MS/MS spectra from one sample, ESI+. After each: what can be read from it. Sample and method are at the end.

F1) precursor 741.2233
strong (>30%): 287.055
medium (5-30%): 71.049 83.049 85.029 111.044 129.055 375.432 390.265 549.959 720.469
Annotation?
[M+H]+ of C33H40O19; a weak lead is CC1OC(Oc2c(-c3ccc(O)cc3)oc3cc(OC4OC(CO)C(O)C(O)C4OC4OC(C)C(O)C(O)C4O)cc(O)c3c2=O)C(O)C(O)C1O or something close to it. RT = 0.8 min.
Chance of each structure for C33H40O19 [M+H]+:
Kaempferol-3-Glucoside-2''-Rhamnoside-7-Rhamnoside, CC1OC(Oc2cc(O)c3c(=O)c(OC4OC(CO)C(O)C(O)C4OC4OC(C)C(O)C(O)C4O)c(-c4ccc(O)cc4)oc3c2)C(O)C(O)C1O 16%
CC1OC(Oc2cc(O)c3c(=O)c(OC4OC(C)C(O)C(O)C4OC4OC(CO)C(O)C(O)C4O)c(-c4ccc(O)cc4)oc3c2)C(O)C(O)C1O 10%
CC1OC(Oc2c(-c3ccc(O)cc3)oc3cc(OC4OC(CO)C(O)C(O)C4OC4OC(C)C(O)C(O)C4O)cc(O)c3c2=O)C(O)C(O)C1O 9%
CC1OC(Oc2cc(O)c3c(=O)c(OC4OC(C)C(OC5OC(CO)C(O)C(O)C5O)C(O)C4O)c(-c4ccc(O)cc4)oc3c2)C(O)C(O)C1O 8%
other 57%
Assigned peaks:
71.049 C4H7O+
83.049 C5H7O+
85.029 C4H5O2+
111.044 C6H7O2+
129.055 C6H9O3+
287.055 C15H11O6+

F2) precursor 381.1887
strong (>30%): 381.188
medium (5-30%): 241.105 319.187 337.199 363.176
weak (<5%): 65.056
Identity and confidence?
Likely formula C18H30O7 ([M+Na]+, ion C18H30NaO7+). RT = 1.9 min.
Chance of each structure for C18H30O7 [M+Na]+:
CC(=CC(=O)O)C=C(C)CC(C)(O)CCCCC(O)C(CO)C(=O)O 40%
CC(=CC(=O)O)C1OC1(C)CC(C)CCCCC(O)C(CO)C(=O)O 8%
CC(=CC(=O)O)C=C(C)CC(CO)CCCCC(O)C(CO)C(=O)O 3%
other 49%
Assigned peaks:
241.105 C10H18NaO5+
319.187 C17H28NaO4+ (loss of CH2O3)
337.199 C17H30NaO5+ (loss of CO2)
381.188 precursor

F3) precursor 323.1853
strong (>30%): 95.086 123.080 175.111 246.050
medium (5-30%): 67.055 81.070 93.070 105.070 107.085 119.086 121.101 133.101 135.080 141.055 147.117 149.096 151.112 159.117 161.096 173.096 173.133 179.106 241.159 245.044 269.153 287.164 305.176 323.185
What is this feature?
Likely formula C18H26O5 ([M+H]+, ion C18H27O5+). RT = 1.6 min.
Chance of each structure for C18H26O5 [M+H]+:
CC(=CC(=O)O)C=C(C)CC(C)C=CCCC1OC(=O)C1CO 10%
miliusane III, CC(C)=CCCC(C)=CC1OC(=O)CC12CC(O)C(O)CC2=O 3%
other 87%
Assigned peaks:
67.055 C5H7+
81.070 C6H9+
93.070 C7H9+
95.086 C7H11+
105.070 C8H9+
107.085 C8H11+
119.086 C9H11+
121.101 C9H13+
123.080 C8H11O+
133.101 C10H13+
135.080 C9H11O+
141.055 C7H9O3+
147.117 C11H15+
149.096 C10H13O+
151.112 C10H15O+
159.117 C12H15+
161.096 C11H13O+
173.096 C12H13O+
173.133 C13H17+
175.111 C12H15O+
179.106 C11H15O2+
241.159 C17H21O+ (loss of CH6O4)
269.153 C18H21O2+ (loss of 3 H2O)
287.164 C18H23O3+ (loss of 2 H2O)
305.176 C18H25O4+ (loss of H2O)
323.185 precursor

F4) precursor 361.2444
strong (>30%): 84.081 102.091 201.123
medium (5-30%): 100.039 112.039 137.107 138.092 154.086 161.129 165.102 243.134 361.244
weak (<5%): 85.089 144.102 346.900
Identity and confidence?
[M+H]+ of C16H32N4O5; best candidate, uncertain: CC(=O)N(O)CCCCCNC(=O)CCC(=O)N(O)CCCCCN. RT = 0.8 min.
Chance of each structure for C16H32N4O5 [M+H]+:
CC(=O)N(O)CCCCCNC(=O)CCC(=O)N(O)CCCCCN 67%
other 33%
Assigned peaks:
84.081 C5H10N+
100.039 C4H6NO2+
102.091 C5H12NO+
112.039 C5H6NO2+
137.107 C8H13N2+
138.092 C8H12NO+
154.086 C8H12NO2+
161.129 C7H17N2O2+
165.102 C9H13N2O+
201.123 C9H17N2O3+
243.134 C11H19N2O4+
361.244 precursor

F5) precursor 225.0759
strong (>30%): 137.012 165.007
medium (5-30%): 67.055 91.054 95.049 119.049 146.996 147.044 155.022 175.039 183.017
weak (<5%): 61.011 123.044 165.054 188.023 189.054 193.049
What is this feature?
Best ion formula, uncertain: C11H13O5+. The call may need more than this one scan. Much of the strong signal is not assigned to this ion. RT = 0.5 min

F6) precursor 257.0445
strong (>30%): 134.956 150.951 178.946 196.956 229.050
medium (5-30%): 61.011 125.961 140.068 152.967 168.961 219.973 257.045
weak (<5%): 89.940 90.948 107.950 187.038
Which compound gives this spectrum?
Likely inorganic or metal-containing ion. RT = 1.1 min

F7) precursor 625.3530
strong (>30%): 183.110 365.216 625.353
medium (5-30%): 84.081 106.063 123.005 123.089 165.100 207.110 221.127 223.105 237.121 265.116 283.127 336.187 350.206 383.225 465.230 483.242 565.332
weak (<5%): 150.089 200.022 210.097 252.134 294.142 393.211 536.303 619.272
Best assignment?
[M+Na]+ of C27H50N6O9; best candidate, uncertain: CC(=O)NCCCCCN(O)C(=O)CCC(=O)NCCCCCN(O)C(=O)CCC(=O)NCCCCCN(O)C(C)=O. RT = 0.7 min.
Chance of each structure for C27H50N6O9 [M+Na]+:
CC(=O)NCCCCCN(O)C(=O)CCC(=O)NCCCCCN(O)C(=O)CCC(=O)NCCCCCN(O)C(C)=O 69%
CC(=O)NCCCCCN(O)C(=O)CCC(=O)NC(C)(C)C(C)N(O)C(=O)CCC(=O)NC(C)C(C)(C)N(O)C(C)=O 6%
other 25%
Assigned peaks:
84.081 C5H10N+
106.063 C5H9NNa+
123.005 C4H4NaO3+
123.089 C5H12N2Na+
150.089 C7H13NNaO+
165.100 C7H14N2NaO+
183.110 C7H16N2NaO2+
207.110 C9H16N2NaO2+
210.097 C7H16NO6+
221.127 C10H18N2NaO2+
223.105 C9H16N2NaO3+
237.121 C10H18N2NaO3+
252.134 C12H18N3O3+
294.142 C12H21N3NaO4+
336.187 C12H26N5O6+
483.242 C20H36N4NaO8+
536.303 C24H43N5NaO7+ (loss of C3H7NO2)
565.332 C25H46N6NaO7+ (loss of C2H4O2)
625.353 precursor

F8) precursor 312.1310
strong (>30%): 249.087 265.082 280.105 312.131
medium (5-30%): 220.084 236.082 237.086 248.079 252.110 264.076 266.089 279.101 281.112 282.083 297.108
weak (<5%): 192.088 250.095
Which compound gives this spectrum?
Neutral losses: CH4O to 280.105, C2H6O to 266.089, C2H4O2 to 252.110. Formula: undetermined. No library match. RT = 0.9 min

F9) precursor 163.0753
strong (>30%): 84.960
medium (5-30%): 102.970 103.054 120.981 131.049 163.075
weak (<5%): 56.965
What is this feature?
Ion formula C10H11O2+; adduct and structure open. Another ion of the same compound would help confirm this. Much of the strong signal is not assigned to this ion. RT = 0.6 min

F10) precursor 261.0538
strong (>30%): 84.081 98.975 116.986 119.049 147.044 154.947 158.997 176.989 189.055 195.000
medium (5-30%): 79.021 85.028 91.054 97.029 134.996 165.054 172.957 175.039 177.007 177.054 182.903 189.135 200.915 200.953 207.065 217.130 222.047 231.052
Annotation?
Low-mass fragments fit 97.029 C5H5O2+, 91.054 C7H7+, 85.028 C4H5O2+, 84.081 C5H10N+. Often a marker: 91.054 (benzyl or tropylium), 84.081 (lysine or pipecolate immonium); isomers are possible. Formula: undetermined. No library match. RT = 0.5 min

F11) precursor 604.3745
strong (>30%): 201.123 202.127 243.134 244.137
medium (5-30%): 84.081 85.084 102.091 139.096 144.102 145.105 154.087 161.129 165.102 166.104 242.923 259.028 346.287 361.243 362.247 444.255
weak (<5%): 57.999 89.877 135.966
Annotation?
[M+H]+ of C27H50N6O9; a weak lead is CC(=O)NCCCCCN(O)C(=O)CCC(=O)NCCCCCN(O)C(=O)CCC(=O)NCCCCCN(O)C(C)=O or something close to it. Likely class: Fatty Acyls. What was isolated is the M+1 isotope of that ion. RT = 0.8 min

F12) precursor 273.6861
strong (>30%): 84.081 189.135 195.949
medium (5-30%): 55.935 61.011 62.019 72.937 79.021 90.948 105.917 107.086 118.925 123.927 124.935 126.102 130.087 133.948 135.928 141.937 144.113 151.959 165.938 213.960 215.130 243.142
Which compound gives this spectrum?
Formula: undetermined. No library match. RT = 0.9 min

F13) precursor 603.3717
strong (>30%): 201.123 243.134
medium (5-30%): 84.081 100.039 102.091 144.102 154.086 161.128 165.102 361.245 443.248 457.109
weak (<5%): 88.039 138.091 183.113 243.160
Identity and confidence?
[M+H]+ of C27H50N6O9; probably CC(=O)NCCCCCN(O)C(=O)CCC(=O)NCCCCCN(O)C(=O)CCC(=O)NCCCCCN(O)C(C)=O or a near isomer. RT = 0.7 min.
Chance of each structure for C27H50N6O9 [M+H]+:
CC(=O)NCCCCCN(O)C(=O)CCC(=O)NCCCCCN(O)C(=O)CCC(=O)NCCCCCN(O)C(C)=O 18%
other 82%
Assigned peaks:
84.081 C5H10N+
88.039 C3H6NO2+
100.039 C4H6NO2+
102.091 C5H12NO+
144.102 C7H14NO2+
154.086 C8H12NO2+
161.128 C7H17N2O2+
165.102 C9H13N2O+
183.113 C9H15N2O2+
201.123 C9H17N2O3+
243.134 C11H19N2O4+
361.245 C16H33N4O5+
443.248 C20H35N4O7+

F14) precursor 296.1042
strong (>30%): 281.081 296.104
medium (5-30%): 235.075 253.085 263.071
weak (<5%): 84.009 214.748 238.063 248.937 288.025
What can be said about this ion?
Candidate ion formulas, none certain: C14H19NO4P+ (72% of fragment height). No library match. RT = 1.0 min

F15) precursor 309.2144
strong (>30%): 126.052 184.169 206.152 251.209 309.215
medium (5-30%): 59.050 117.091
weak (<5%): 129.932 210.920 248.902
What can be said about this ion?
[M+Na]+ of C15H30N2O3, probably carboxymethyl-dimethyl-[3-(octanoylamino)propyl]azanium, CCCCCCCC(=O)NCCC[N+](C)(C)CC(=O)[O-]. Likely class: Carboxylic acids and derivatives. RT = 2.2 min.
Chance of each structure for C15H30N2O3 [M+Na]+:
carboxymethyl-dimethyl-[3-(octanoylamino)propyl]azanium, CCCCCCCC(=O)NCCC[N+](C)(C)CC(=O)[O-] 70%
other 30%
Assigned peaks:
59.050 C3H7O+
117.091 C6H13O2+
126.052 C4H9NNaO2+
184.169 C11H22NO+
206.152 C11H21NNaO+
251.209 C13H28N2NaO+ (loss of C2H2O2)
309.215 precursor

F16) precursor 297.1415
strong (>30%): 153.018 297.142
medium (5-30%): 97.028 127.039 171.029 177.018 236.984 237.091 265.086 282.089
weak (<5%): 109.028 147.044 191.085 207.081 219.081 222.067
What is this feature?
Low-mass fragments fit 127.039 C6H7O3+, 97.028 C5H5O2+. Formula: undetermined. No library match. RT = 0.7 min

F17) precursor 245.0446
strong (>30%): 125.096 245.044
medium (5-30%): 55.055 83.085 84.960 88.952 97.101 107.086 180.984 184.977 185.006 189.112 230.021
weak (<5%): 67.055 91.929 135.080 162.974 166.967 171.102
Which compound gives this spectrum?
Best ion formula, uncertain: C13H9O5+. Another ion of the same compound would help confirm this. RT = 1.5 min

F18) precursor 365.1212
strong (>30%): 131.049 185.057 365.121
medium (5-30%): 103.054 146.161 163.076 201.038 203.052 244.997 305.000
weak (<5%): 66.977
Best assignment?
[M+Na]+ of C16H22O8; probably COc1cc(C=CCOC2OC(CO)C(O)C(O)C2O)ccc1O or a near isomer. RT = 0.6 min.
Chance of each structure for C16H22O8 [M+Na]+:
COc1cc(C=CCOC2OC(CO)C(O)C(O)C2O)ccc1O 23%
other 77%
Assigned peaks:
103.054 C8H7+
131.049 C9H7O+
163.076 C10H11O2+
185.057 C10H10NaO2+
201.038 C6H10NaO6+
203.052 C6H12NaO6+
365.121 precursor

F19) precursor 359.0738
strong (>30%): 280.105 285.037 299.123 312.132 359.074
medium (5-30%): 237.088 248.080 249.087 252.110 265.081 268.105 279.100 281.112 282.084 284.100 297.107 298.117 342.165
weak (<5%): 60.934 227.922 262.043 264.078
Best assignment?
Best ion formula, uncertain: C16H16NaO8+. RT = 1.6 min

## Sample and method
Mass spectrometer: Q Exactive
Preparation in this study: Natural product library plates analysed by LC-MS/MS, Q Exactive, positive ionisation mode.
Method: Q Exactive, positive mode
Material: natural product library plate
Dataset: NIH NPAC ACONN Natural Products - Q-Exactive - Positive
Tags: Natural Products
Accession: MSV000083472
